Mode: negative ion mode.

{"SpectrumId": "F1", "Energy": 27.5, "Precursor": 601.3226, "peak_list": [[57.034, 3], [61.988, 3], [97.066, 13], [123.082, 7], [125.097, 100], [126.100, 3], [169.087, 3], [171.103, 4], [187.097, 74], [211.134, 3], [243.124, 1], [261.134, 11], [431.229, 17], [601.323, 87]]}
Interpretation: Best ion formula, uncertain: C30H49O12-.
Assigned peaks: 97.066: C6H9O- | 123.082: C8H11O- | 125.097: C8H13O- | 187.097: C9H15O4- | 261.134: C12H21O6- | 431.229: C21H35O9- | 601.323: precursor

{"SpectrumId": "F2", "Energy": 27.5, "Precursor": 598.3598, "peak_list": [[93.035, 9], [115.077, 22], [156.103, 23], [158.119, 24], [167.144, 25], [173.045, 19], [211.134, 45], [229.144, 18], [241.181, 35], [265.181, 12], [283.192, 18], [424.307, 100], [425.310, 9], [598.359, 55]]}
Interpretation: Best ion formula, uncertain: C31H52NO10-. Estimated probability 0.63.
Assigned peaks: 93.035: C6H5O- | 115.077: C6H11O2- | 156.103: C8H14NO2- | 158.119: C8H16NO2- | 167.144: C11H19O- | 173.045: C7H9O5- | 211.134: C12H19O3- | 229.144: C12H21O4- | 241.181: C14H25O3- | 265.181: C16H25O3- | 283.192: C16H27O4- | 424.307: C24H42NO5- | 598.359: precursor

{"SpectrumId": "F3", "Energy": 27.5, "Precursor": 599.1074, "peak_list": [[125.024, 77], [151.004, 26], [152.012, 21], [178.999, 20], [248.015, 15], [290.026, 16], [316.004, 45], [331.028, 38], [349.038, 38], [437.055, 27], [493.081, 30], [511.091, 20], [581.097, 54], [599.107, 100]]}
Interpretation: Precursor loses H2O to 581.097, C6H10O5 to 437.055. Small ions: 125.024 C6H5O3-.

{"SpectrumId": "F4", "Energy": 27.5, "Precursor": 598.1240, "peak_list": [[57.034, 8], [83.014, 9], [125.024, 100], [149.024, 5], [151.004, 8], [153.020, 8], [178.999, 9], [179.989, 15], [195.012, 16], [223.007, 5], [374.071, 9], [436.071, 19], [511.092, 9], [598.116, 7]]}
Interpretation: Precursor loses C6H10O5 to 436.071. Small ions: 149.024 C8H5O3-, 125.024 C6H5O3-, 83.014 C4H3O2-, 57.034 C3H5O-.

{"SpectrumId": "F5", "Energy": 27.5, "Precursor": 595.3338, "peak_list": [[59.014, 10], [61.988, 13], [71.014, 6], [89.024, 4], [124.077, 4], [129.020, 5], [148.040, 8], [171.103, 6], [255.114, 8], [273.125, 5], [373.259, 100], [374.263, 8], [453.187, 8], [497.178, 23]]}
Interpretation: Best ion formula, uncertain: C28H51O13-. Estimated probability 0.59.
Assigned peaks: 59.014: C2H3O2- | 71.014: C3H3O2- | 89.024: C3H5O3- | 129.020: C5H5O4- | 171.103: C9H15O3- | 373.259: C20H37O6-

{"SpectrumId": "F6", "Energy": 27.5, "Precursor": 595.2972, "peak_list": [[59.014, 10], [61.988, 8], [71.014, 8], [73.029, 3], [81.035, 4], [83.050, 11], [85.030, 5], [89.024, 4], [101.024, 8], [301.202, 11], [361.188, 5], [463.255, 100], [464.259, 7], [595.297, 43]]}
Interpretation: Likely formula C27H48O14 ([M-H]-, ion C27H47O14-). Estimated probability 0.83.
Assigned peaks: 59.014: C2H3O2- | 71.014: C3H3O2- | 83.050: C5H7O- | 85.030: C4H5O2- | 101.024: C4H5O3- | 301.202: C16H29O5- | 361.188: C17H29O8- | 463.255: C22H39O10- | 595.297: precursor

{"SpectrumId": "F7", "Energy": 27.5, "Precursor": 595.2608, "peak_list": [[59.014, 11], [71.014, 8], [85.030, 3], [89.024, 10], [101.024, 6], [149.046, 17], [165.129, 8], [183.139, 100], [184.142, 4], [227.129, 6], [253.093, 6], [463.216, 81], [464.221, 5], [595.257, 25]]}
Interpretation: Best ion formula, uncertain: C26H43O15-. Estimated probability 0.60.
Assigned peaks: 59.014: C2H3O2- | 71.014: C3H3O2- | 89.024: C3H5O3- | 101.024: C4H5O3- | 149.046: C5H9O5- | 165.129: C11H17O- | 183.139: C11H19O2- | 227.129: C12H19O4- | 253.093: C9H17O8- | 595.257: precursor

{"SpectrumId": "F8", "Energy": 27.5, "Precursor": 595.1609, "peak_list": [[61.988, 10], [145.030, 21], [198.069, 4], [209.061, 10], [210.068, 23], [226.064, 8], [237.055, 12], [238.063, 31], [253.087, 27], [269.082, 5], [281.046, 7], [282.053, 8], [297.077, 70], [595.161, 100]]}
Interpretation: Best ion formula, uncertain: C34H27O10-. Estimated probability 0.90.
Assigned peaks: 145.030: C9H5O2- | 209.061: C14H9O2- | 210.068: C14H10O2-• | 226.064: C14H10O3-• | 237.055: C15H9O3- | 238.063: C15H10O3-• | 253.087: C16H13O3- | 269.082: C16H13O4- | 281.046: C16H9O5- | 297.077: C17H13O5- | 595.161: precursor

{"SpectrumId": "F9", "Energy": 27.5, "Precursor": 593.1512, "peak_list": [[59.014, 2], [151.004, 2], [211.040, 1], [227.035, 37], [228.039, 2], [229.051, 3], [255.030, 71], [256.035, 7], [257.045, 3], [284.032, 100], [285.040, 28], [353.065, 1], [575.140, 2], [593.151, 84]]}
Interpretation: Tentatively kaempferol-3-O-rutinoside, CC1OC(OCC2OC(Oc3c(-c4ccc(O)cc4)oc4cc(O)cc(O)c4c3=O)C(O)C(O)C2O)C(O)C(O)C1O or a related isomer (C27H30O15, [M-H]-). Estimated probability 0.66.
Chance of each structure for C27H30O15 [M-H]-: kaempferol-3-O-rutinoside, CC1OC(OCC2OC(Oc3c(-c4ccc(O)cc4)oc4cc(O)cc(O)c4c3=O)C(O)C(O)C2O)C(O)C(O)C1O, p=66% | Kaempferol-3-O-glucoside-3''-rhamnoside, CC1OC(OC2C(O)C(CO)OC(Oc3c(-c4ccc(O)cc4)oc4cc(O)cc(O)c4c3=O)C2O)C(O)C(O)C1O, p=3% | Kaempferol-7-O-neohesperidoside, CC1OC(OC2C(Oc3c(-c4ccc(O)cc4)oc4cc(O)cc(O)c4c3=O)OC(CO)C(O)C2O)C(O)C(O)C1O, p=3% | other, p=28%
Assigned peaks: 227.035: C13H7O4- | 284.032: C15H8O6-• | 593.151: precursor

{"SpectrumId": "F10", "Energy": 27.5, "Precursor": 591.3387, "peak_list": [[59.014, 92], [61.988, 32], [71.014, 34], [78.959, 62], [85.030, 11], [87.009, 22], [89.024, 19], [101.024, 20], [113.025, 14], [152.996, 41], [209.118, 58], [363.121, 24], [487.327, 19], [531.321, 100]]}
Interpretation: Best ion formula, uncertain: C29H51O12-. Estimated probability 0.63.
Assigned peaks: 59.014: C2H3O2- | 71.014: C3H3O2- | 85.030: C4H5O2- | 87.009: C3H3O3- | 89.024: C3H5O3- | 101.024: C4H5O3- | 113.025: C5H5O3- | 209.118: C12H17O3- | 487.327: C26H47O8-

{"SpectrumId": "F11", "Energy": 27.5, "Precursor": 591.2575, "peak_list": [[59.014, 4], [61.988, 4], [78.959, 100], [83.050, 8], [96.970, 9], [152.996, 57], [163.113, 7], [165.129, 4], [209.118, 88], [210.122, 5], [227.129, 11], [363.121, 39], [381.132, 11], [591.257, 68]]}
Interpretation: Best ion formula, uncertain: C27H44O12P-. Estimated probability 0.51.
Assigned peaks: 59.014: C2H3O2- | 78.959: O3P- | 83.050: C5H7O- | 96.970: H2O4P- | 152.996: C3H6O5P- | 163.113: C11H15O- | 209.118: C12H17O3- | 227.129: C12H19O4- | 363.121: C15H24O8P- | 381.132: C15H26O9P- | 591.257: precursor

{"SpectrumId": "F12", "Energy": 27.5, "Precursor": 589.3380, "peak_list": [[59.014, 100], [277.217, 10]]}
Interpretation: Best ion formula, uncertain: C33H49O9-. Estimated probability 0.81.
Assigned peaks: 59.014: C2H3O2- | 277.217: C18H29O2-

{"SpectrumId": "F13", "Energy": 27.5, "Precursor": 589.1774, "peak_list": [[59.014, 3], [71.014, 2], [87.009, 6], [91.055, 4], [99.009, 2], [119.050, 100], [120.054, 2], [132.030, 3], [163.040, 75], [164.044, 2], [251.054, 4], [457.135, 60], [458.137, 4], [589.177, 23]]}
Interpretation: Likely formula C25H34O16 ([M-H]-, ion C25H33O16-). Estimated probability 0.80.
Assigned peaks: 87.009: C3H3O3- | 119.050: C8H7O- | 163.040: C9H7O3- | 457.135: C20H25O12- | 589.177: precursor

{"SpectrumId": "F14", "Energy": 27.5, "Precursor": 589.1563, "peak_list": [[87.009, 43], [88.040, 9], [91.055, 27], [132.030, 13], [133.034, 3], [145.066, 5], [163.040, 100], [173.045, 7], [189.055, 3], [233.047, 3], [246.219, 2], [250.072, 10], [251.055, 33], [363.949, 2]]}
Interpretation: Best ion formula, uncertain: C28H29O14-. Estimated probability 0.78.
Assigned peaks: 87.009: C3H3O3- | 91.055: C7H7- | 145.066: C10H9O- | 163.040: C9H7O3- | 173.045: C7H9O5-

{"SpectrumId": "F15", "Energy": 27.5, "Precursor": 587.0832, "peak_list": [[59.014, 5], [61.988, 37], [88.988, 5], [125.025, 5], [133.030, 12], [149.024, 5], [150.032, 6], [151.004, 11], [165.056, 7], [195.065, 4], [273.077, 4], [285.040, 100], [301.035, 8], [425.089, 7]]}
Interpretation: Best ion formula, uncertain: C30H19O13-. Estimated probability 0.86.
Assigned peaks: 59.014: C2H3O2- | 88.988: C2HO4- | 125.025: C6H5O3- | 133.030: C8H5O2- | 149.024: C8H5O3- | 285.040: C15H9O6- | 301.035: C15H9O7-

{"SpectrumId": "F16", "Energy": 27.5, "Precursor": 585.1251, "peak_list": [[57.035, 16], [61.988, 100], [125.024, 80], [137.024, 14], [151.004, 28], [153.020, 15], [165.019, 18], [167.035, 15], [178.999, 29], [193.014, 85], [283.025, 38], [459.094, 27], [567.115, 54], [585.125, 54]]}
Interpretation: Ion formula C28H25O14-; adduct and structure open. Estimated probability 1.00.
Assigned peaks: 57.035: C3H5O- | 125.024: C6H5O3- | 137.024: C7H5O3- | 153.020: C7H5O4- | 165.019: C8H5O4- | 167.035: C8H7O4- | 193.014: C9H5O5- | 459.094: C22H19O11- | 567.115: C28H23O13- (loss of H2O) | 585.125: precursor

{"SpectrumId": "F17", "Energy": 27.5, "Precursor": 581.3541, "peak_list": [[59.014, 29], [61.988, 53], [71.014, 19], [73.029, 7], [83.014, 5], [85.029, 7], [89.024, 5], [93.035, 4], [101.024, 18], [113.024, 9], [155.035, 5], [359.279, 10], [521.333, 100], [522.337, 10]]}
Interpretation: Best ion formula, uncertain: C28H53O12-. Estimated probability 0.89.
Assigned peaks: 59.014: C2H3O2- | 71.014: C3H3O2- | 73.029: C3H5O2- | 83.014: C4H3O2- | 85.029: C4H5O2- | 89.024: C3H5O3- | 93.035: C6H5O- | 101.024: C4H5O3- | 113.024: C5H5O3- | 155.035: C7H7O4- | 521.333: C26H49O10- (loss of C2H4O2)

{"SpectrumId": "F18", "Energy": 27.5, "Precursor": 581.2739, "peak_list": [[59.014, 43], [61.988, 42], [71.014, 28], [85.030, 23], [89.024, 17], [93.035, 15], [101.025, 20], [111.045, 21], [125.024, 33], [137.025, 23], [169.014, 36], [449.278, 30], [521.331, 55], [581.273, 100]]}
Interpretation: Best ion formula, uncertain: C27H46ClO11-. This spectrum alone may not be enough to confirm it. Estimated probability 0.57.
Assigned peaks: 59.014: C2H3O2- | 71.014: C3H3O2- | 85.030: C4H5O2- | 89.024: C3H5O3- | 93.035: C6H5O- | 101.025: C4H5O3- | 111.045: C6H7O2- | 125.024: C6H5O3- | 137.025: C7H5O3- | 169.014: C7H5O5- | 581.273: precursor

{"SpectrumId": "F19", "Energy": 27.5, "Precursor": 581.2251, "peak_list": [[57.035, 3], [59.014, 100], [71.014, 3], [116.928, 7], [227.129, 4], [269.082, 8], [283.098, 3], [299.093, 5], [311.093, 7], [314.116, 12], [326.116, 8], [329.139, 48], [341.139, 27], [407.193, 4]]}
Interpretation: Best ion formula, uncertain: C28H37O13-. Estimated probability 0.83.
Assigned peaks: 59.014: C2H3O2- | 269.082: C16H13O4- | 299.093: C17H15O5- | 311.093: C18H15O5- | 314.116: C18H18O5-• | 329.139: C19H21O5- | 341.139: C20H21O5-

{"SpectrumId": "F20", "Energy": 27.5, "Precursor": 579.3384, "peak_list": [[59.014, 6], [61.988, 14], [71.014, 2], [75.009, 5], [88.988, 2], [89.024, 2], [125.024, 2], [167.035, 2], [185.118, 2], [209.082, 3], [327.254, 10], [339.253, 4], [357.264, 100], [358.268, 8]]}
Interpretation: Best ion formula, uncertain: C28H51O12-. Estimated probability 0.65.
Assigned peaks: 59.014: C2H3O2- | 75.009: C2H3O3- | 327.254: C19H35O4- | 357.264: C20H37O5-

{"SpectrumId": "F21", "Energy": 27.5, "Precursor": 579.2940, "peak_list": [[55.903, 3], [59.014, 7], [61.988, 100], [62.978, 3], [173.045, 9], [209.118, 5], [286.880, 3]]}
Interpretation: Small ions: 59.014 C2H3O2-.

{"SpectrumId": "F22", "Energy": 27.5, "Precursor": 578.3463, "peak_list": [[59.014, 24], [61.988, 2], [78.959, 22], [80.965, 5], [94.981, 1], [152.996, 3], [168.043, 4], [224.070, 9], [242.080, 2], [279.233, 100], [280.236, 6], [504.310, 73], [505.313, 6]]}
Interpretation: A weak lead: LPC 18:2, C26H50NO7P, [M+CH3COO]-. Estimated probability 0.50.
Assigned peaks: 59.014: C2H3O2- | 78.959: O3P- | 224.070: C7H15NO5P- | 279.233: C18H31O2- | 504.310: C25H47NO7P- (loss of C3H6O2)

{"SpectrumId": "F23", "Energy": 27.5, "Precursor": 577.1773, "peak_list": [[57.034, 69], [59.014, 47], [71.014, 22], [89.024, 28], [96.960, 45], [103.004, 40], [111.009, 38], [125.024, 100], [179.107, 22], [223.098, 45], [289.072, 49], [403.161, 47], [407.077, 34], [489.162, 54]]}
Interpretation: Best ion formula, uncertain: C24H33O16-. Estimated probability 0.87.
Assigned peaks: 57.034: C3H5O- | 59.014: C2H3O2- | 71.014: C3H3O2- | 89.024: C3H5O3- | 103.004: C3H3O4- | 111.009: C5H3O3- | 125.024: C6H5O3- | 179.107: C11H15O2- | 223.098: C12H15O4- | 289.072: C15H13O6- | 403.161: C18H27O10- | 489.162: C21H29O13- (loss of C3H4O3)

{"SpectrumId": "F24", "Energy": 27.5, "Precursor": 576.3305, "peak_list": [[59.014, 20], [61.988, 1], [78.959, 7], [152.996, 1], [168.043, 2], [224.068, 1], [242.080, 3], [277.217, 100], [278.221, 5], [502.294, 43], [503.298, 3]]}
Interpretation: Likely formula C26H48NO7P ([M+CH3COO]-, ion C28H51NO9P-). Estimated probability 0.85.
Assigned peaks: 59.014: C2H3O2- | 78.959: O3P- | 277.217: C18H29O2- | 502.294: C25H45NO7P- (loss of C3H6O2)

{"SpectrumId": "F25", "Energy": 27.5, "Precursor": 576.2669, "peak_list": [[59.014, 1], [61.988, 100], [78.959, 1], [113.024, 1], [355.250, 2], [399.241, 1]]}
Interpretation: Tentative formulas, best first: C26H42NO13- 0.88.

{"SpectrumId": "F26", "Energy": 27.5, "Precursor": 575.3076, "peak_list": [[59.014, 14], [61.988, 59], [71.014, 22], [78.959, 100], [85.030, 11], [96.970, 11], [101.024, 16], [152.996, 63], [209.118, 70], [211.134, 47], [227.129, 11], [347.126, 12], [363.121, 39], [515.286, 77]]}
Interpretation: Small ions: 101.024 C4H5O3-, 85.030 C4H5O2-, 71.014 C3H3O2-, 59.014 C2H3O2-.

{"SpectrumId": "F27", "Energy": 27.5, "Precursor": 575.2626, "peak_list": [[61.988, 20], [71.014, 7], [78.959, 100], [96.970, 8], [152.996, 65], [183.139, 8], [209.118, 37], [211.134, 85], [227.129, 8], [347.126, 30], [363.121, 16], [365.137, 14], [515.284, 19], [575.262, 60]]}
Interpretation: Small ions: 71.014 C3H3O2-.

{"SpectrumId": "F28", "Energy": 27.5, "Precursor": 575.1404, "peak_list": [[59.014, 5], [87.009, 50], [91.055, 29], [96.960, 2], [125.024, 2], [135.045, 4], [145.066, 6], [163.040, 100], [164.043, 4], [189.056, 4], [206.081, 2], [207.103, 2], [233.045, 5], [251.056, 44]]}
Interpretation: Best ion formula, uncertain: C27H27O14-. Estimated probability 0.83.
Assigned peaks: 59.014: C2H3O2- | 87.009: C3H3O3- | 91.055: C7H7- | 145.066: C10H9O- | 163.040: C9H7O3- | 251.056: C12H11O6-

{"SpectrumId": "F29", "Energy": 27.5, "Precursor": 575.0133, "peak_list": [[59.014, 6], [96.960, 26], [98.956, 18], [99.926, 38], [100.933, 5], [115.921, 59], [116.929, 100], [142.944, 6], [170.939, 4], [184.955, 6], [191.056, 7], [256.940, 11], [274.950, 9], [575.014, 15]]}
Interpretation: Likely inorganic or metal-containing ion. Estimated probability 0.65.

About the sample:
Study organism: Biancaea decapetala
MS platform: Q Exactive
Title: Reference metabolome of Biancaea decapetala, several tissues, redundant spectra removed
